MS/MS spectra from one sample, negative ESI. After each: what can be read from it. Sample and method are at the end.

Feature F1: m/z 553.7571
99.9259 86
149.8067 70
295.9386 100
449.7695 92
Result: Likely inorganic or metal-containing ion. (p = 0.65). Retention time: 0.1 min. CE 35.

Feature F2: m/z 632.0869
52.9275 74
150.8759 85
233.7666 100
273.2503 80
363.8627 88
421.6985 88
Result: Likely inorganic or metal-containing ion. (p = 0.65). Retention time: 0.2 min. CE 35.

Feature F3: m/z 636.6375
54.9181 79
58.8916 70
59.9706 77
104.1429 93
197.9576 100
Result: Likely inorganic or metal-containing ion. (p = 0.65). Retention time: 0.3 min. CE 35.

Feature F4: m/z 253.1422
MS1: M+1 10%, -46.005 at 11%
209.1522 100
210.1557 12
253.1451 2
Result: Mass differences fit CO2 to 209.1522. Retention time: 2.0 min. CE 35.

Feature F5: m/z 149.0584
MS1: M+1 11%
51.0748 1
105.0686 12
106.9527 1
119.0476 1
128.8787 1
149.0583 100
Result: Mass differences fit CH2O to 119.0476, CO2 to 105.0686. Retention time: 2.1 min. CE 35.

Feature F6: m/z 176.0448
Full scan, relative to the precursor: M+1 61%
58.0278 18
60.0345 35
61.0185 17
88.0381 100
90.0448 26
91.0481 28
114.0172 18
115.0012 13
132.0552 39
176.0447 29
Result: Mass differences fit CO2 to 132.0552, C3H2O3 to 90.0448. Retention time: 2.4 min. CE 35.

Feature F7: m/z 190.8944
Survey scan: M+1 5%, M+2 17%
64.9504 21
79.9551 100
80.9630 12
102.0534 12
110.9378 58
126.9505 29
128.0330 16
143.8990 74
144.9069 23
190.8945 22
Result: Likely inorganic or metal-containing ion. (p = 0.80). Retention time: 3.2 min. CE 35.

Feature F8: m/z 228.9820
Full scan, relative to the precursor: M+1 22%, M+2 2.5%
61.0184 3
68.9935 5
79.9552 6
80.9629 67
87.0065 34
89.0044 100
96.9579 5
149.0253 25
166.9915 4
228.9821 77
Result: Best ion formula, uncertain: C8H5O6S-. (p = 0.68). Retention time: 3.4 min. CE 35.
Fragment ions: 228.9821 = C8H5O6S- (precursor); 149.0253 = C8H5O3- (SO3 lost)

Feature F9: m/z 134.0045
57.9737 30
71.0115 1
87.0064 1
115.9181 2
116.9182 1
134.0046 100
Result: Likely inorganic or metal-containing ion. (p = 0.65). Retention time: 3.8 min. CE 35.

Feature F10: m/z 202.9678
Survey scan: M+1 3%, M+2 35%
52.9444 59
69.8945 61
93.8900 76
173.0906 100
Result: Likely inorganic or metal-containing ion. (p = 0.65). Retention time: 4.0 min. CE 35.

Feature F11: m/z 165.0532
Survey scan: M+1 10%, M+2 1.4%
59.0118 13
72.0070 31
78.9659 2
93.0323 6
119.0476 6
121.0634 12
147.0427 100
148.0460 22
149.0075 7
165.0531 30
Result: Mass differences fit H2O to 147.0427, CO2 to 121.0634. Retention time: 4.1 min. CE 35.

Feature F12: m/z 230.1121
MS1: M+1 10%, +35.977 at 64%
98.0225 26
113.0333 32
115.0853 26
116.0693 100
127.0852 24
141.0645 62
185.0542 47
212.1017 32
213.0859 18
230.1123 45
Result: Mass differences fit NH3 to 213.0859, H2O to 212.1017, C2H7N to 185.0542. Retention time: 4.3 min. CE 35.

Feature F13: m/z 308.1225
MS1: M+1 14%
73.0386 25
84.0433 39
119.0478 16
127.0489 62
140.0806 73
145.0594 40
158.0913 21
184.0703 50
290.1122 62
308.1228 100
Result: Mass differences fit H2O to 290.1122. Retention time: 4.5 min. CE 35.

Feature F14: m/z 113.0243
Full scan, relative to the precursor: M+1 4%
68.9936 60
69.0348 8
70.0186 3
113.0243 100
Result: C5H5O3-; most likely C5H6O3 as [M-H]-. No structure assigned. Retention time: 4.8 min. CE 35.

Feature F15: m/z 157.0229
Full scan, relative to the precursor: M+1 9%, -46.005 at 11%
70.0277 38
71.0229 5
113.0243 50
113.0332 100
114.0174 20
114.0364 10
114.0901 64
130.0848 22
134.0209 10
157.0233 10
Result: Mass differences fit HNCO to 114.0174, CO2 to 113.0332. Retention time: 5.2 min. CE 35.

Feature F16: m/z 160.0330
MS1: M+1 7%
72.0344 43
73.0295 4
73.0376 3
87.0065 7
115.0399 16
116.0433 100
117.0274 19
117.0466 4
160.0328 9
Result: Mass differences fit HNCO to 117.0274, CO2 to 116.0433. Retention time: 5.3 min. CE 35.

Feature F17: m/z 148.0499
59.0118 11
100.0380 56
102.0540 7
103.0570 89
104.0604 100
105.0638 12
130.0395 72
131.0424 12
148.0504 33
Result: Mass differences fit H2O to 130.0395, CO2 to 104.0604. The spectrum may be mixed. Retention time: 5.6 min. CE 35.

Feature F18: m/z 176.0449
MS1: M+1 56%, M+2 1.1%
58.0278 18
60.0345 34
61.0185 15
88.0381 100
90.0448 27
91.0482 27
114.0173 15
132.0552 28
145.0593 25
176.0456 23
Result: Mass differences fit CO2 to 132.0552, C3H2O3 to 90.0448. Retention time: 5.6 min. CE 35.

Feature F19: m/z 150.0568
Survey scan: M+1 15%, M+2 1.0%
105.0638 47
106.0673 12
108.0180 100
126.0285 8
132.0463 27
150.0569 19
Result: Best ion formula, uncertain: C8H8NO2-. Some main peaks are unassigned, so the spectrum may be mixed. Retention time: 5.9 min. CE 35.

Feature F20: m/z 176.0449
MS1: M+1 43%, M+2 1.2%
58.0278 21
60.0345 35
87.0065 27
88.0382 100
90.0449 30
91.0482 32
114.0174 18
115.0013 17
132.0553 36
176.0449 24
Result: Mass differences fit CO2 to 132.0553, C3H2O3 to 90.0449. Retention time: 6.2 min. CE 35.

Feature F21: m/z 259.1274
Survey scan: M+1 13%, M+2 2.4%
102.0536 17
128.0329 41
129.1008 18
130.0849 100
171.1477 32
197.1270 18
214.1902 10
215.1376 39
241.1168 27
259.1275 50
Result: Mass differences fit H2O to 241.1168, CO2 to 215.1376, C5H7NO3 to 130.0849. Retention time: 6.8 min. CE 35.

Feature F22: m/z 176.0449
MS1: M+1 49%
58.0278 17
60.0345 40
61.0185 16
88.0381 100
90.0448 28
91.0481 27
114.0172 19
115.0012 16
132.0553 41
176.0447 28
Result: Mass differences fit CO2 to 132.0553, C3H2O3 to 90.0448. Retention time: 7.4 min. CE 35.

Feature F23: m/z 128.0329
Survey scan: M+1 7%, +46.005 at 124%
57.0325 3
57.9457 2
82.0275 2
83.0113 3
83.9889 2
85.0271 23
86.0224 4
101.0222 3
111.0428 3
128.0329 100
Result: Mass differences fit HCN to 101.0222, C2H2O to 86.0224, HNCO to 85.0271, CH3NO to 83.0113. Retention time: 7.7 min. CE 35.

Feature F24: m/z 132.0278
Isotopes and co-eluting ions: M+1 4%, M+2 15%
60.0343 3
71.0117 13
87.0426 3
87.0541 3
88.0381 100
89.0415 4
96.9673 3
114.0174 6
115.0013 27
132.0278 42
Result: Mass differences fit NH3 to 115.0013, CO2 to 88.0381. Retention time: 7.8 min. CE 35.

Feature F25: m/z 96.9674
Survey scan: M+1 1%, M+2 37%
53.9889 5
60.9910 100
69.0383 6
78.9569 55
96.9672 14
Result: Likely inorganic or metal-containing ion. This scan alone may not settle the call. (p = 0.78). Retention time: 7.8 min. CE 35.

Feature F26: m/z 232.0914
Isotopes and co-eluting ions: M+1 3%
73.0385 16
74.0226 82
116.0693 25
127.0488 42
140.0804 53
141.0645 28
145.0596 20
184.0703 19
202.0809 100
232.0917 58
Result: Mass differences fit CH2O to 202.0809. Retention time: 7.9 min. CE 35.

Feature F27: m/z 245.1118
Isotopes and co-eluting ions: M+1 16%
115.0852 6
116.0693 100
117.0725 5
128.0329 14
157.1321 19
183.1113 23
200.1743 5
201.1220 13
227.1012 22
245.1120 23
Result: Mass differences fit H2O to 227.1012, CO2 to 201.1220, C5H7NO3 to 116.0693. Retention time: 8.0 min. CE 35.

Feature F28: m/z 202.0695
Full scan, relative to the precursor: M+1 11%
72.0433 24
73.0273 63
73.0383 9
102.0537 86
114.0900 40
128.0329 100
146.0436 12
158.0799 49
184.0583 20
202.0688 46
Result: Mass differences fit CO2 to 158.0799, C5H7NO3 to 73.0273. Retention time: 8.4 min. CE 35.

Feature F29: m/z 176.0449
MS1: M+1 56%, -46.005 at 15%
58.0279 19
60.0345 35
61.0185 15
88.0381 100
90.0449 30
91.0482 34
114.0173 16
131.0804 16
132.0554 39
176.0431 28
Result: Mass differences fit CO2 to 132.0554, C3H2O3 to 90.0449. Retention time: 8.8 min. CE 35.

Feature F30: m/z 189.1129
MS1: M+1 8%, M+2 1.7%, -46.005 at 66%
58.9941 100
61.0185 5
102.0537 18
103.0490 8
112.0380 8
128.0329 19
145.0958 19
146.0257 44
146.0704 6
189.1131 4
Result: Best ion formula, uncertain: C9H17O4-. Some main peaks are unassigned, so the spectrum may be mixed. Retention time: 9.0 min. CE 35.

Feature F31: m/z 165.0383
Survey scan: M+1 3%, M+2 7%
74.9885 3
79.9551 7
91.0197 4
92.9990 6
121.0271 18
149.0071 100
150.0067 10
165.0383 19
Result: Tentative formulas, best first: C9H9OS- (42% of fragment height). Retention time: 9.0 min. CE 35.

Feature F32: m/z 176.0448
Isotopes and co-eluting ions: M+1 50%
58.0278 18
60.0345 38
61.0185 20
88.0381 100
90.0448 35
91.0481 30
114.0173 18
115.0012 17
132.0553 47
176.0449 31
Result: Mass differences fit CO2 to 132.0553, C3H2O3 to 90.0448. Retention time: 9.6 min. CE 35.

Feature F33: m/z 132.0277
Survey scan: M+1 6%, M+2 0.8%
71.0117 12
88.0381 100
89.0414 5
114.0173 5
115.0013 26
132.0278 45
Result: Mass differences fit NH3 to 115.0013, CO2 to 88.0381. Retention time: 9.8 min. CE 35.

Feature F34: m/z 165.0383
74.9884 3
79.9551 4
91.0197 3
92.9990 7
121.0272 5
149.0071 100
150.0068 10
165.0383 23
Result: Tentative formulas, best first: C9H9OS- (47% of fragment height). Retention time: 10.0 min. CE 35.

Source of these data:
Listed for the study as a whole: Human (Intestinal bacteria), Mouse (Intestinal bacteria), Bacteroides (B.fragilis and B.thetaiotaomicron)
Mass spectrometer: Thermo Q-Exactive HF
Study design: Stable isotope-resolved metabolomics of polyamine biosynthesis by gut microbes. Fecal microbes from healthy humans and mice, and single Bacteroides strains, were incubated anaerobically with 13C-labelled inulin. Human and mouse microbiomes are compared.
Run details: method: HILIC-HRMS; time: 24 h; treatment: 13C-labelled inulin tracer; material: microbial cells
Data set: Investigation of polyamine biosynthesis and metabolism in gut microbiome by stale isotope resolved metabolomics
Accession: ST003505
